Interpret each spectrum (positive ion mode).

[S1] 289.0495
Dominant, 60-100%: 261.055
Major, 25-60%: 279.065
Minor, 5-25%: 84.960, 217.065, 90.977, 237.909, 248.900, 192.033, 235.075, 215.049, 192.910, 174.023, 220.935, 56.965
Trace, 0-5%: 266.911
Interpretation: Tentative composition C10H13N2O6S+. This scan alone may not settle the call. RT = 1.1 min.
Peaks: m/z 261.055 C9H13N2O5S+ (loss of CO) | m/z 217.065 C8H13N2O3S+ (loss of C2O3) | m/z 215.049 C8H11N2O3S+ (loss of C2H2O3) | m/z 192.033 C6H10NO4S+ (loss of C4H3NO2) | m/z 174.023 C6H8NO3S+

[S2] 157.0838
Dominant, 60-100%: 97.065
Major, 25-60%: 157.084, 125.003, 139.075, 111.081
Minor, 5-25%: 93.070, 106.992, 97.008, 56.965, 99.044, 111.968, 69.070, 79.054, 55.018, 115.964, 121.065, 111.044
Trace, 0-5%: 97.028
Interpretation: Tentative composition C6H14NaO3+. This scan alone may not settle the call. RT = 0.9 min

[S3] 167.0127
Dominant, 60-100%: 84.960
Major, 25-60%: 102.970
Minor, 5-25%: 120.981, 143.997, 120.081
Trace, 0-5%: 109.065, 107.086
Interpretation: Likely inorganic or metal-containing ion. RT = 1.0 min

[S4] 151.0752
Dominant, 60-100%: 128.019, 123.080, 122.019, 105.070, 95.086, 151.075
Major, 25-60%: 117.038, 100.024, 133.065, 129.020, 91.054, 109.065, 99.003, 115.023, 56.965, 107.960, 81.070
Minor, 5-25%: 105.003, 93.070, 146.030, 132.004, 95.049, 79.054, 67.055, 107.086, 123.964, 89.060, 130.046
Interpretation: C9H11O2+; most likely C9H10O2 as [M+H]+. No structure assigned. RT = 1.1 min

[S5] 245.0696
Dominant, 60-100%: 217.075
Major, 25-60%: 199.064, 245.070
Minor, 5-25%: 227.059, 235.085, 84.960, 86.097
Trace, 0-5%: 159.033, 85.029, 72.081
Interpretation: Likely metal adduct ion. RT = 1.0 min

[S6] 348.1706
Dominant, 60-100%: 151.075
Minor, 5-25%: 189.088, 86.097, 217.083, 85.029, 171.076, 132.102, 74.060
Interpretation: Small ions: 171.076 C7H11N2O3+, 86.097 C5H12N+, 85.029 C4H5O2+, 74.060 C3H8NO+. RT = 1.1 min

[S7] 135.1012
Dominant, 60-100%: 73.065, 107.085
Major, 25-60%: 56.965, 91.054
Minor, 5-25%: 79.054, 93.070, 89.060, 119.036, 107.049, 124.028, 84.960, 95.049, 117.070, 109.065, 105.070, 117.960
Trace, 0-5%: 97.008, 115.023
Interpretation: [M+H]+ of C6H14O3; best candidate, uncertain: 2-(2-Ethoxyethoxy)ethanol, CCOCCOCCO. RT = 1.1 min

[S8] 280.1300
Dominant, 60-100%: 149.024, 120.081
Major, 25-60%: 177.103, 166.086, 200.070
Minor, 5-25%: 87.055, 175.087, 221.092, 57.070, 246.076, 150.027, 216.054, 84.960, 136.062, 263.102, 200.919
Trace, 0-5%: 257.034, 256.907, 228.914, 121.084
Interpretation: [M+H]+ of C13H17N3O4; probably asparaginyl-phenylalanine, NC(=O)CC(N)C(=O)NC(Cc1ccccc1)C(=O)O or a near isomer. Likely class: Carboxylic acids and derivatives. RT = 1.0 min.
Chance of each structure for C13H17N3O4 [M+H]+: 0.81 asparaginyl-phenylalanine, NC(=O)CC(N)C(=O)NC(Cc1ccccc1)C(=O)O | 0.19 something else
Peaks: m/z 263.102 C13H15N2O4+ (loss of NH3) | m/z 221.092 C11H13N2O3+ (loss of C2H5NO) | m/z 216.054 C11H8N2O3+• | m/z 200.070 C12H10NO2+ (loss of CH8N2O2) | m/z 177.103 C10H13N2O+ | m/z 175.087 C10H11N2O+ | m/z 166.086 C9H12NO2+ | m/z 149.024 C8H5O3+ | m/z 120.081 C8H10N+ | m/z 87.055 C3H7N2O+ | m/z 57.070 C4H9+

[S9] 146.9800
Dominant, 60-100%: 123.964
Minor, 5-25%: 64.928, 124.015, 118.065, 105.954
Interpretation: Likely inorganic or metal-containing ion. This scan alone may not settle the call. RT = 1.1 min

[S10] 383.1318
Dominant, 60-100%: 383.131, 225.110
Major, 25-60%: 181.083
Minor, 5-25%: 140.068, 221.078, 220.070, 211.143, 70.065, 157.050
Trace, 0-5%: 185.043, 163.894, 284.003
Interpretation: Tentative composition C16H24NaO9+. RT = 1.2 min.
Peaks: m/z 383.131 C16H24NaO9+ (precursor) | m/z 225.110 C10H18NaO4+ | m/z 221.078 C10H14NaO4+ | m/z 220.070 C10H13NaO4+• | m/z 185.043 C6H10NaO5+ | m/z 181.083 C8H14NaO3+ | m/z 157.050 C7H9O4+

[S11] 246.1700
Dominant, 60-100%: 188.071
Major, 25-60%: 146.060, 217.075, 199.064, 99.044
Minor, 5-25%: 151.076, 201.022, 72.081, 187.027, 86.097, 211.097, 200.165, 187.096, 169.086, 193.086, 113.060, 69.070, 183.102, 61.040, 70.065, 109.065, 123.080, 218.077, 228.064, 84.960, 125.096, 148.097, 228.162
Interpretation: Tentative composition C12H24NO4+. This scan alone may not settle the call. RT = 1.1 min

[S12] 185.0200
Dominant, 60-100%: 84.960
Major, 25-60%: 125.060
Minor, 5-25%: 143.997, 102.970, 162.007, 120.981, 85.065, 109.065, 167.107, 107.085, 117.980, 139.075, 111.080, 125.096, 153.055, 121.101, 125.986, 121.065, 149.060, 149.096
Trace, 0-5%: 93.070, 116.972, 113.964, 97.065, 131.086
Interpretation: Not annotated. RT = 1.1 min

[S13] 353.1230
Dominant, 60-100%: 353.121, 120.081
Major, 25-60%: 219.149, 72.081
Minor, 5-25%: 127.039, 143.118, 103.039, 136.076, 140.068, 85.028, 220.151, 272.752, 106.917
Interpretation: Small ions: 136.076 C8H10NO+, 120.081 C8H10N+, 103.039 C4H7O3+, 85.028 C4H5O2+, 72.081 C4H10N+. RT = 1.1 min

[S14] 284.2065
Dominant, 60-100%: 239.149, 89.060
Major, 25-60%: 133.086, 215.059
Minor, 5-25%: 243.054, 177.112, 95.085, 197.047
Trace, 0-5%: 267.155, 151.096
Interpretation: C12H30NO6+; most likely C12H26O6 as [M+NH4]+. No structure assigned. RT = 1.1 min.
Chance of each structure for C12H26O6 [M+NH4]+: 0.30 3,6,9,12,15-Pentaoxaheptadecan-1-ol, CCOCCOCCOCCOCCOCCO | 0.70 something else
Peaks: m/z 239.149 C10H23O6+ (loss of C2H7N) | m/z 151.096 C6H15O4+ | m/z 133.086 C6H13O3+ | m/z 95.085 C7H11+ | m/z 89.060 C4H9O2+

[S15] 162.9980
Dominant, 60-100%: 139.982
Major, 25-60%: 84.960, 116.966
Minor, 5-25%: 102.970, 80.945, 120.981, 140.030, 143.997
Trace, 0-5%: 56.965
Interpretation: Likely inorganic or metal-containing ion. This scan alone may not settle the call. RT = 1.1 min

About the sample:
Sample origin: Homo sapiens
Acquired on: Q Exactive
Material: vagina
Method: C18 positive ESI, Q Exactive
Extract: ethanol-water (9:1)
Clinical group: healthy
Title: Amerindians UrbanizationGradient
Accession: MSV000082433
